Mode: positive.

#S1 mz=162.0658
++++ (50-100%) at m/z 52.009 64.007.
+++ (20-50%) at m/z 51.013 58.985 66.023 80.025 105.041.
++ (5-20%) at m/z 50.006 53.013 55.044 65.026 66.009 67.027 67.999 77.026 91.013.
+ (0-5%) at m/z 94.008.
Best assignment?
The ion is C8H8N3O+. A better scan would help confirm this. Much of the strong signal is not assigned to this ion. Eluted at 50 s.

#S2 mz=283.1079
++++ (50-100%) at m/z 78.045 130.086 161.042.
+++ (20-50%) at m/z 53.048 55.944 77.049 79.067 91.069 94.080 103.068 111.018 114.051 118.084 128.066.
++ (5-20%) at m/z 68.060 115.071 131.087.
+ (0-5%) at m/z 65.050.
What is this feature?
Ion formula probably C16H15N2O3+. A better scan would help confirm this. Much of the strong signal is not assigned to this ion. Eluted at 52 s.

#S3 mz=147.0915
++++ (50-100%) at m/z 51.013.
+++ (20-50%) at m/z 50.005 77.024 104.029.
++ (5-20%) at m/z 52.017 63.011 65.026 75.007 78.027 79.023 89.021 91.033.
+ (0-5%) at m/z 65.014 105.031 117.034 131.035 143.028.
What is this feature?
The ion is C9H11N2+. This ion alone may not settle the call. Much of the strong signal is not assigned to this ion. Eluted at 56 s.

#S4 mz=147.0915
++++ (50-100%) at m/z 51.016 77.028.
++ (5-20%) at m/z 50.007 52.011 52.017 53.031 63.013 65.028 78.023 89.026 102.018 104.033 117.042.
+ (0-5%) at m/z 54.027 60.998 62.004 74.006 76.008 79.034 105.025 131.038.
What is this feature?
The ion is C9H11N2+. A better scan would help confirm this. Much of the strong signal is not assigned to this ion. Eluted at 54 s.

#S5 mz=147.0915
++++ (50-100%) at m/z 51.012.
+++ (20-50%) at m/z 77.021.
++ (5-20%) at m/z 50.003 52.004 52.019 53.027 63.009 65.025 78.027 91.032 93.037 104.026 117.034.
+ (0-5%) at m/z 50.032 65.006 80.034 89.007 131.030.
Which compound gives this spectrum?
The ion is C9H11N2+. This ion alone may not settle the call. Much of the strong signal is not assigned to this ion. Eluted at 55 s.

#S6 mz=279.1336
++++ (50-100%) at m/z 131.034 [C5H7O4+] 132.040.
+++ (20-50%) at m/z 77.024 [C2H5O3+] 120.055.
++ (5-20%) at m/z 57.022 91.036 94.046 104.028 105.035 130.986 133.043 145.045 146.048 147.061.
+ (0-5%) at m/z 63.011 64.005 69.022 103.031 105.020 106.045 117.020 148.065.
What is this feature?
Likely alpha-ribazole, Cc1cc2ncn(C3OC(CO)C(O)C3O)c2cc1C (C14H18N2O4, [M+H]+). A better scan would help confirm this. Eluted at 55 s.
Possible structures for C14H18N2O4 [M+H]+ (probability): alpha-ribazole, Cc1cc2ncn(C3OC(CO)C(O)C3O)c2cc1C (0.72); 2-(5,6-dimethylbenzimidazol-1-yl)oxane-3,4,5-triol, Cc1cc2ncn(C3OCC(O)C(O)C3O)c2cc1C (0.04); none of these (0.24)

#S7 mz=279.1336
++++ (50-100%) at m/z 131.038 132.045 [C8H6NO+].
+++ (20-50%) at m/z 147.068.
++ (5-20%) at m/z 71.001 77.026 79.029 [C4H3N2+] 91.038 [C3H7O3+] 94.054 120.060 133.050 145.051 146.059 [C9H8NO+].
+ (0-5%) at m/z 57.025 58.026 65.028 78.027 79.039 103.037 104.034 [C3H6NO3+] 106.047 118.042 148.071.
What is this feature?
The ion is C14H19N2O4+. Likely class: Nucleoside and nucleotide analogues. A better scan would help confirm this. Eluted at 54 s.

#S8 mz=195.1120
++++ (50-100%) at m/z 70.065 [C4H8N+].
+++ (20-50%) at m/z 50.014 54.033 [C3H4N+] 56.050 [C3H6N+] 68.047 75.019 77.038 [C6H5+] 85.038 [C3H5N2O+] 98.061 [C5H8NO+ loss of C5H7NO].
++ (5-20%) at m/z 51.023 [C4H3+] 62.928 64.032 65.036 94.068 115.050 [C4H7N2O2+ loss of C6H8].
+ (0-5%) at m/z 133.990.
Identity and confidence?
Ion formula probably C10H15N2O2+. Eluted at 52 s.
Possible structures for C10H14N2O2 [M+H]+ (probability): O=C1C2CCCN2C(=O)C2CCCN12 (0.29); 6-(3-methyl-5-oxo-2H-pyrrol-1-yl)piperidin-2-one, CC1=CC(=O)N(C2CCCC(=O)N2)C1 (0.09); none of these (0.62)

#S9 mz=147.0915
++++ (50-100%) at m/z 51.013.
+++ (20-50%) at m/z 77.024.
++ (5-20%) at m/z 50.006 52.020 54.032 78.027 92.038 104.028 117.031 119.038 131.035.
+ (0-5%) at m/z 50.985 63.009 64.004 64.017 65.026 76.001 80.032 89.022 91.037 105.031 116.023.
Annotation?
Ion formula probably C9H11N2+. This ion alone may not settle the call. Much of the strong signal is not assigned to this ion. Eluted at 55 s.

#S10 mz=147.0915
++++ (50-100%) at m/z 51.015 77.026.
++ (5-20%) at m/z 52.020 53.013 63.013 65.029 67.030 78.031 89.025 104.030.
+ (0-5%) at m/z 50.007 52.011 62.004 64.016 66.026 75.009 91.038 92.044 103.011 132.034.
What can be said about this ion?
The ion is C9H11N2+. A better scan would help confirm this. Much of the strong signal is not assigned to this ion. Eluted at 54 s.

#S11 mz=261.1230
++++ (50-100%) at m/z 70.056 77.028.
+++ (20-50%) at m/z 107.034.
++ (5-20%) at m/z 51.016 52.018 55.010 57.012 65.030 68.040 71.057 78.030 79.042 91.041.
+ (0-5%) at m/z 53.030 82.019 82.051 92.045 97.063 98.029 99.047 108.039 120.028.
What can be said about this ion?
The ion is C14H17N2O3+. A better scan would help confirm this. Much of the strong signal is not assigned to this ion. Eluted at 58 s.

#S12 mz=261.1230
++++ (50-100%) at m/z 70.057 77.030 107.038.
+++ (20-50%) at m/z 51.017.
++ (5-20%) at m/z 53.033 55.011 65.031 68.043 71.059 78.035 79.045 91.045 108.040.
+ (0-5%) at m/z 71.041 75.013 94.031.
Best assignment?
Ion formula probably C14H17N2O3+. A better scan would help confirm this. Much of the strong signal is not assigned to this ion. Eluted at 57 s.

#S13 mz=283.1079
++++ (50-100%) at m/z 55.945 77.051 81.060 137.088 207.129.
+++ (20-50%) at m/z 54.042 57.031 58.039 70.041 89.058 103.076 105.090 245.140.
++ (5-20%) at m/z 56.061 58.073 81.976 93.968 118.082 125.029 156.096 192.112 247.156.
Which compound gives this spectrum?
Ion formula probably C16H15N2O3+. A better scan would help confirm this. Much of the strong signal is not assigned to this ion. Eluted at 52 s.

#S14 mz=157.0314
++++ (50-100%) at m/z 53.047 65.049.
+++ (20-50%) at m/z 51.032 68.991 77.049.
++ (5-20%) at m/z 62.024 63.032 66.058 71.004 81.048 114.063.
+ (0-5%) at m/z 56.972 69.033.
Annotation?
The ion is C7H9O2S+. A better scan would help confirm this. Much of the strong signal is not assigned to this ion. Eluted at 52 s.

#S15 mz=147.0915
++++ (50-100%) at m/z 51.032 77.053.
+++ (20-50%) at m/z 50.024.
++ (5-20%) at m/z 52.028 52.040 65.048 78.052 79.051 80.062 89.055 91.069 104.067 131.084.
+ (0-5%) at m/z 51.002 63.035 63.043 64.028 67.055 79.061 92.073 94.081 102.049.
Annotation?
The ion is C9H11N2+. A better scan would help confirm this. Much of the strong signal is not assigned to this ion. Eluted at 53 s.

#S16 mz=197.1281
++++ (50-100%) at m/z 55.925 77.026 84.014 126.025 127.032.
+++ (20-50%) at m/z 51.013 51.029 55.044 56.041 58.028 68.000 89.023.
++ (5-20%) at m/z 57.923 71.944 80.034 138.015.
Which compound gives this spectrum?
Ion formula probably C10H17N2O2+. A better scan would help confirm this. Much of the strong signal is not assigned to this ion. Eluted at 50 s.

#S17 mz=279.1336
++++ (50-100%) at m/z 131.032 [C5H7O4+] 132.039.
+++ (20-50%) at m/z 147.060.
++ (5-20%) at m/z 53.027 55.006 69.019 69.028 77.023 [C2H5O3+] 89.009 91.033 93.048 120.055 133.042 145.044 168.023.
+ (0-5%) at m/z 55.042 61.016 80.030 103.033 106.038 112.052 146.051.
What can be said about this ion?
Likely alpha-ribazole, Cc1cc2ncn(C3OC(CO)C(O)C3O)c2cc1C (C14H18N2O4, [M+H]+). Likely class: Nucleoside and nucleotide analogues. A better scan would help confirm this. Eluted at 56 s.
Possible structures for C14H18N2O4 [M+H]+ (probability): alpha-ribazole, Cc1cc2ncn(C3OC(CO)C(O)C3O)c2cc1C (0.72); 2-(5,6-dimethylbenzimidazol-1-yl)oxane-3,4,5-triol, Cc1cc2ncn(C3OCC(O)C(O)C3O)c2cc1C (0.04); none of these (0.24)

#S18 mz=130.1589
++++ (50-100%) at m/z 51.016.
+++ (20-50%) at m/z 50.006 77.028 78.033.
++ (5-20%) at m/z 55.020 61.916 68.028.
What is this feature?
The ion is C8H20N+. Much of the strong signal is not assigned to this ion. Eluted at 58 s.

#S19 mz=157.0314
++++ (50-100%) at m/z 51.022 [C4H3+] 53.038 [C4H5+].
+++ (20-50%) at m/z 52.025 54.039 62.014.
++ (5-20%) at m/z 57.988 63.022 [C5H3+ loss of C2H6O2S] 64.030 65.036 66.043 70.992 76.016 77.039 [C6H5+ loss of CH4O2S] 79.015 81.033 [C5H5O+ loss of C2H4OS] 82.037 92.977 97.010 [C5H5S+ loss of C2H4O2].
+ (0-5%) at m/z 54.006.
Which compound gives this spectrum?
Ion formula probably C7H9O2S+. Eluted at 51 s.
Possible structures for C7H8O2S [M+H]+ (probability): Furfuryl thioacetate, CC(=O)SCc1ccco1 (0.32); 1-(3-Hydroxy-5-methyl-2-thienyl)ethanone, CC(=O)c1sc(C)cc1O (0.03); none of these (0.65)

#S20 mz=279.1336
++++ (50-100%) at m/z 131.061 [C8H7N2+] 132.066 [C5H10NO3+].
+++ (20-50%) at m/z 93.071 [C7H9+] 120.079 [C8H10N+] 147.091 [C9H11N2+ (*n1cnc2cc(C)c(C)cc21)].
++ (5-20%) at m/z 69.019 71.012 [C3H3O2+] 73.028 [C3H5O2+] 77.039 [C6H5+ phenyl] 78.046 79.052 80.047 89.038 [C7H5+] 91.053 [C7H7+] 95.060 [C5H7N2+] 104.047 105.055 [C4H9O3+] 121.080 133.071 145.074 146.071 148.092.
Annotation?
Likely alpha-ribazole, Cc1cc2ncn(C3OC(CO)C(O)C3O)c2cc1C (C14H18N2O4, [M+H]+). Likely class: Nucleoside and nucleotide analogues. Eluted at 56 s.
Possible structures for C14H18N2O4 [M+H]+ (probability): alpha-ribazole, Cc1cc2ncn(C3OC(CO)C(O)C3O)c2cc1C (0.75); 2-(5,6-dimethylbenzimidazol-1-yl)oxane-3,4,5-triol, Cc1cc2ncn(C3OCC(O)C(O)C3O)c2cc1C (0.04); none of these (0.21)

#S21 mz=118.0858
++++ (50-100%) at m/z 51.023 [C4H3+ loss of CH9NO2].
+++ (20-50%) at m/z 50.015 52.018 [C3H2N+ loss of C2H10O2] 55.932 58.064 [C3H8N+ loss of C2H4O2] 72.937 74.012.
++ (5-20%) at m/z 65.036 73.005 73.935.
What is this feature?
Ion formula probably C5H12NO2+. Eluted at 49 s.

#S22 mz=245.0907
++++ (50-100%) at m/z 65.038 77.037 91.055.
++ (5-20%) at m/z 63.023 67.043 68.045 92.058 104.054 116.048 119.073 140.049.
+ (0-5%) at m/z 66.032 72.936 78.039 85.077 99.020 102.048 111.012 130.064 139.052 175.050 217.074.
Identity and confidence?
Tentative formulas, best first: C13H13N2O3+ (score 0.85, explains 77%). The first would be C13H12N2O3 as [M+H]+. Assuming C13H13N2O3+: main product ions: 175.050 C9H7N2O2+, 140.049 C10H6N+, 130.064 C9H8N+, 116.048 C8H6N+, 91.055 C7H7+, 77.037 C6H5+, 66.032 C4H4N+, 65.038 C5H5+, 63.023 C5H3+. Eluted at 51 s.

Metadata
Organism: Antarctic bacteria
Instrument: Agilent QTOF
Study: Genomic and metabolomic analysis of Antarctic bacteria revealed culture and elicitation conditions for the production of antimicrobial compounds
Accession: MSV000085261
